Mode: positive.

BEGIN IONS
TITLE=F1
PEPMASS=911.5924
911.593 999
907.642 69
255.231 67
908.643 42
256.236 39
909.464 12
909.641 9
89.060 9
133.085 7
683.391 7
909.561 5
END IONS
Best ion formula, uncertain: C44H88NaO17+. Eluted at 6.8 min.

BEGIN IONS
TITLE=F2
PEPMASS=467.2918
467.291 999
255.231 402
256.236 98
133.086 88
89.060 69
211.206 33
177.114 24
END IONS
Best ion formula, uncertain: C28H39N2O4+. This scan alone may not settle the call. (p = 0.80). Eluted at 6.8 min.
Peak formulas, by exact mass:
- m/z 467.291 C28H39N2O4+ (precursor)
- m/z 255.231 C16H31O2+
- m/z 211.206 C14H27O+

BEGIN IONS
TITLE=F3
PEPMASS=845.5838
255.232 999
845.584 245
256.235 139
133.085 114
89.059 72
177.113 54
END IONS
Tentatively CCCCCCCCCCCCCC(=O)OCCOCCOCCOCCOCCOCCOCCOCCOCCOCCOCCOCCOCCOCCO or a related isomer (C42H84O16, [M+H]+). (p = 0.62). Eluted at 6.8 min.
Peak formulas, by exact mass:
- m/z 845.584 C42H85O16+ (precursor)
- m/z 255.232 C16H31O2+
- m/z 177.113 C8H17O4+
- m/z 89.059 C4H9O2+
Structure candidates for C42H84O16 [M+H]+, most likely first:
- 0.62 CCCCCCCCCCCCCC(=O)OCCOCCOCCOCCOCCOCCOCCOCCOCCOCCOCCOCCOCCOCCO
- 0.38 other

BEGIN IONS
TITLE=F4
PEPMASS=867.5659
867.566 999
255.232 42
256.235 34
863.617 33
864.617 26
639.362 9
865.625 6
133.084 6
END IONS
Best ion formula, uncertain: C42H84NaO16+. This ion alone may not settle the call. Eluted at 6.8 min.

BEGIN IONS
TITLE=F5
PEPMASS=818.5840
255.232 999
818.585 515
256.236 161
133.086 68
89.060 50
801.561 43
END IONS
[M+NH4]+ of C40H80O15; probably CCCCCCCCCCCCCC(=O)OCCOCCOCCOCCOCCOCCOCCOCCOCCOCCOCCOCCOCCO or a near isomer. (p = 0.78). Eluted at 6.8 min.
Peak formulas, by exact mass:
- m/z 818.585 C40H84NO15+ (precursor)
- m/z 801.561 C40H81O15+
- m/z 255.232 C16H31O2+
- m/z 89.060 C4H9O2+
Structure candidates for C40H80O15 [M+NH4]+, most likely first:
- 0.78 CCCCCCCCCCCCCC(=O)OCCOCCOCCOCCOCCOCCOCCOCCOCCOCCOCCOCCOCCO
- 0.22 other

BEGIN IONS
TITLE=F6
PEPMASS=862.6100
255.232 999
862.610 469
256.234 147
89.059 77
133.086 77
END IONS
[M+NH4]+ of C42H84O16; probably CCCCCCCCCCCCCC(=O)OCCOCCOCCOCCOCCOCCOCCOCCOCCOCCOCCOCCOCCOCCO or a near isomer. Class: Fatty Acyls. (p = 0.78). Eluted at 6.8 min.
Peak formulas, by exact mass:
- m/z 862.610 C42H88NO16+ (precursor)
- m/z 255.232 C16H31O2+
- m/z 89.059 C4H9O2+
Structure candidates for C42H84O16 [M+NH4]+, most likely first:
- 0.78 CCCCCCCCCCCCCC(=O)OCCOCCOCCOCCOCCOCCOCCOCCOCCOCCOCCOCCOCCOCCO
- 0.22 other

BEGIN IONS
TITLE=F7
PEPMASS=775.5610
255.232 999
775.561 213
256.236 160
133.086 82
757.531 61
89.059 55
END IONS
Best ion formula, uncertain: C39H81O14+. What was isolated is the M+2 isotope of that ion. (p = 0.68). Eluted at 6.8 min.

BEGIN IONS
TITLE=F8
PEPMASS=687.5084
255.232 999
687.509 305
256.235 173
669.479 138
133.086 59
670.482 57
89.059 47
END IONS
Best ion formula, uncertain: C35H73O12+. What was isolated is the M+2 isotope of that ion. (p = 0.71). Eluted at 6.9 min.

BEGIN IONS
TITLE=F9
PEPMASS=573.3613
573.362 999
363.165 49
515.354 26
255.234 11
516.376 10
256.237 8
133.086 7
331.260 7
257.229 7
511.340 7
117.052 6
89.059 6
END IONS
Likely formula C28H54O10 ([M+Na]+, ion C28H54NaO10+). This scan alone may not settle the call. (p = 0.88). Eluted at 6.9 min.
Peak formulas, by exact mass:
- m/z 573.362 C28H54NaO10+ (precursor)
- m/z 515.354 C26H52NaO8+
- m/z 363.165 C16H27O9+
- m/z 331.260 C20H36NaO2+
Structure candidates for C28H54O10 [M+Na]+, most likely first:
- 0.18 CCCCCCCCCCCCCC(=O)OCCOCCOCCOCCOCCOCCOCC(=O)O (in silico)
- 0.82 other

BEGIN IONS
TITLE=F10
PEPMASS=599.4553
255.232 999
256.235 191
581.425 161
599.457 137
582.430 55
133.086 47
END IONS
Best ion formula, uncertain: C31H65O10+. What was isolated is the M+2 isotope of that ion. (p = 0.60). Eluted at 6.9 min.

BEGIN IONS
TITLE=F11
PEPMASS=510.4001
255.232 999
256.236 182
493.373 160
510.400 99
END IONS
Tentatively CCCCCCCCCCCCCC(=O)OCCOCCOCCOCCOCCOCCO or a related isomer (C26H52O8, [M+NH4]+). (p = 0.60). Eluted at 6.9 min.
Peak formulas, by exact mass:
- m/z 510.400 C26H56NO8+ (precursor)
- m/z 493.373 C26H53O8+
- m/z 255.232 C16H31O2+
Structure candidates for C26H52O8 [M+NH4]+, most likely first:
- 0.60 CCCCCCCCCCCCCC(=O)OCCOCCOCCOCCOCCOCCO
- 0.40 other

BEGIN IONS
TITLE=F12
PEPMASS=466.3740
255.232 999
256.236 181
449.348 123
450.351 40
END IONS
Tentatively CCCCCCCCCCCCCC(=O)OCCOCCOCCOCCOCCO or a related isomer (C24H48O7, [M+NH4]+). Class: Fatty Acyls. (p = 0.67). Eluted at 6.9 min.
Peak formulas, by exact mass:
- m/z 449.348 C24H49O7+
- m/z 255.232 C16H31O2+
Structure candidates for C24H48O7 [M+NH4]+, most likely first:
- 0.67 CCCCCCCCCCCCCC(=O)OCCOCCOCCOCCOCCO
- 0.33 other

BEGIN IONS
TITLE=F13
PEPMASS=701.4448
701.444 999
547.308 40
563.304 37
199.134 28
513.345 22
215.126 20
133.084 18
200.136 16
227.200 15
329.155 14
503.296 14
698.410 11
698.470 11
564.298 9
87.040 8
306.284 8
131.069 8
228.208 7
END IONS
Best ion formula, uncertain: C35H66NaO12+. This ion alone may not settle the call. (p = 0.64). Eluted at 7.0 min.
Peak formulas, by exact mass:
- m/z 701.444 C35H66NaO12+ (precursor)
- m/z 513.345 C28H49O8+
- m/z 329.155 C23H21O2+
- m/z 227.200 C14H27O2+
- m/z 215.126 C9H20NaO4+
- m/z 199.134 C11H19O3+

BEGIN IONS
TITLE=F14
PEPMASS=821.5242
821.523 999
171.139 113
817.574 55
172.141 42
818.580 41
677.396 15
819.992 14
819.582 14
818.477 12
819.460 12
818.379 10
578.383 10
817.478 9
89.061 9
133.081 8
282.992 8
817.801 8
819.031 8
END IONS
Best ion formula, uncertain: C40H78NaO15+. This scan alone may not settle the call. Eluted at 7.0 min.

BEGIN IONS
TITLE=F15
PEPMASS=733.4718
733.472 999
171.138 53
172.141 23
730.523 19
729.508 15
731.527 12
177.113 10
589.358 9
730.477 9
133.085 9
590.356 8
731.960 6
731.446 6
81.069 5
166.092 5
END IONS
Likely formula C36H70O13 ([M+Na]+, ion C36H70NaO13+). Eluted at 7.0 min.

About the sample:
Organism: Homo sapiens
Acquired on: maXis impact HD
Sample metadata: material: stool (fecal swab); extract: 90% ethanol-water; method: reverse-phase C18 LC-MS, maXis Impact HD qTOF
Dataset: American Gut Phase 1 - Metabolomics
